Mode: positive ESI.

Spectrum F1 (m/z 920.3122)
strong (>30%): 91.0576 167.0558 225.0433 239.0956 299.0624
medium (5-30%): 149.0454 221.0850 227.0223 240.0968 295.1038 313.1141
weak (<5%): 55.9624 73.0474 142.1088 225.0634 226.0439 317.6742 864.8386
Likely siloxane background ion. Observed at 569 s.

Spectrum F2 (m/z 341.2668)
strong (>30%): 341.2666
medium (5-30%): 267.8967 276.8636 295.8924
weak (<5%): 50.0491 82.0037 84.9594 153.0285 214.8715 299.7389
The ion is C18H38NaO4+. Another ion of the same compound would help confirm this. Observed at 430 s.

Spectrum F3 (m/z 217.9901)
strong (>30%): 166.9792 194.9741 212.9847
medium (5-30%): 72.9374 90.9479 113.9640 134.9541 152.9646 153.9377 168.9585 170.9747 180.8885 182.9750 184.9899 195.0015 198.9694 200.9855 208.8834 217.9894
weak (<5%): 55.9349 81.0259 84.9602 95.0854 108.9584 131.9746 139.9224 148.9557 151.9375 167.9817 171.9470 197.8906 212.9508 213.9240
Likely inorganic or metal-containing ion. Observed at 408 s.

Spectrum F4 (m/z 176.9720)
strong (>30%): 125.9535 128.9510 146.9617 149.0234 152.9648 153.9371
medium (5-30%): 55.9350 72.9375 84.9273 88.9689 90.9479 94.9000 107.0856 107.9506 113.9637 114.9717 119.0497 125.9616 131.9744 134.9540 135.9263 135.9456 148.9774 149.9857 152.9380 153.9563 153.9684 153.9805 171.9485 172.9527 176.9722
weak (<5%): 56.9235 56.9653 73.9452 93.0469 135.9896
Likely inorganic or metal-containing ion. Observed at 299 s.

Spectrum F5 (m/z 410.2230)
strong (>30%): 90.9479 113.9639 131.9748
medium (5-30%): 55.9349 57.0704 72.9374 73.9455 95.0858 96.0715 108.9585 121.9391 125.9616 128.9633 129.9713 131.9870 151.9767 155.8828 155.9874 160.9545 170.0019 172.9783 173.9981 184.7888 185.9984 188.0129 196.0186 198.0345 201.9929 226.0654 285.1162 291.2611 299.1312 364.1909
No confident formula. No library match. Observed at 498 s.

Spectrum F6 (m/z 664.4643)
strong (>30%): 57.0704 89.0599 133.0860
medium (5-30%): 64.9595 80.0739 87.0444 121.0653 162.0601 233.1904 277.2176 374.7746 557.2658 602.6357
[M+NH4]+ of C34H62O11; best candidate, uncertain: Oxtoxynol-10, CC(C)(C)CC(C)(C)c1ccc(OCCOCCOCCOCCOCCOCCOCCOCCOCCOCCO)cc1. Likely class: Benzene and substituted derivatives. Observed at 386 s.
Structure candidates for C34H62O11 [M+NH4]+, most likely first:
  Oxtoxynol-10, CC(C)(C)CC(C)(C)c1ccc(OCCOCCOCCOCCOCCOCCOCCOCCOCCOCCO)cc1 0.55
  not listed 0.45

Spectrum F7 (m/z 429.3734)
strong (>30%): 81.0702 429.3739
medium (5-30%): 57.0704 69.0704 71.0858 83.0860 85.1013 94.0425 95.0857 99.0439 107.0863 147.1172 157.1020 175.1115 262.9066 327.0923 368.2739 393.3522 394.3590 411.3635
Mass differences fit H2O to 411.3635, 2 H2O to 393.3522. The ion is C29H49O2+. This scan alone may not settle the call. Observed at 154 s.

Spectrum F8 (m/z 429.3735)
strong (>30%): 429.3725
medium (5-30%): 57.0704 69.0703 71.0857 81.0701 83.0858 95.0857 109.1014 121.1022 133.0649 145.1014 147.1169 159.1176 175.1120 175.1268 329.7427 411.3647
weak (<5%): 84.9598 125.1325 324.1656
Mass differences fit H2O to 411.3647. The ion is C29H49O2+. Likely class: Steroids and steroid derivatives. This scan alone may not settle the call. Observed at 307 s.

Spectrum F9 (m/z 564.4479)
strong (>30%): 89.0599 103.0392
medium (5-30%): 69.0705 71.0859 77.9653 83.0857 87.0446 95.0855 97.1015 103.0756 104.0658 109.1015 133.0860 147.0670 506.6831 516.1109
Candidate ion formulas, none certain: C30H62NO8+ (score 0.58, explains 77%). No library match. Observed at 517 s.

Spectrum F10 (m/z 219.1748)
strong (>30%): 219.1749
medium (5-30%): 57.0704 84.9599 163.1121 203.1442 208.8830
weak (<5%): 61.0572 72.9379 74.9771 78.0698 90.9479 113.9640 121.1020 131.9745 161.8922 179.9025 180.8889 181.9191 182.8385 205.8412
Mass differences fit C4H8 to 163.1121. Ion C15H23O+, likely [M+H]+ of C15H22O; structure open. This scan alone may not settle the call. Observed at 395 s.
Structure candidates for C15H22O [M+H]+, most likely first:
  3,5-Di-tert-butylbenzaldehyde, CC(C)(C)c1cc(C=O)cc(C(C)(C)C)c1 0.39
  C=C1C=C(C(C)(C)C)C(=O)C(C(C)(C)C)=C1 0.04
  not listed 0.57

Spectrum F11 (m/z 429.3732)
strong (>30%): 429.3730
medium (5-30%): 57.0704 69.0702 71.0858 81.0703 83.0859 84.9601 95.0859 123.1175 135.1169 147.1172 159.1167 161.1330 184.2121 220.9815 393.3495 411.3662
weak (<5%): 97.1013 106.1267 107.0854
Tentative composition C29H49O2+. Likely class: Steroids and steroid derivatives. This scan alone may not settle the call. Observed at 337 s.

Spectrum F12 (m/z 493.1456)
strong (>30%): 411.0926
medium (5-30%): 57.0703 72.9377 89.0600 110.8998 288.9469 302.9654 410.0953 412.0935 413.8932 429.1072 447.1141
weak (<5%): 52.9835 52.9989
No confident formula. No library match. Observed at 497 s.

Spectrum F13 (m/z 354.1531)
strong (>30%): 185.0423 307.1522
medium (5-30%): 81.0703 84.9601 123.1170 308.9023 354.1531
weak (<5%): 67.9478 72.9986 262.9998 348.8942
Tentative composition C15H25NNaO7+. Observed at 288 s.

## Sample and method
MS platform: Q Exactive
Study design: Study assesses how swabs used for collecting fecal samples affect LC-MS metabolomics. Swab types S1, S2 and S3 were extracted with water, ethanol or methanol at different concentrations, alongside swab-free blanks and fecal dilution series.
Run type: blank
Method: C18 RP-UHPLC Q Exactive positive
Data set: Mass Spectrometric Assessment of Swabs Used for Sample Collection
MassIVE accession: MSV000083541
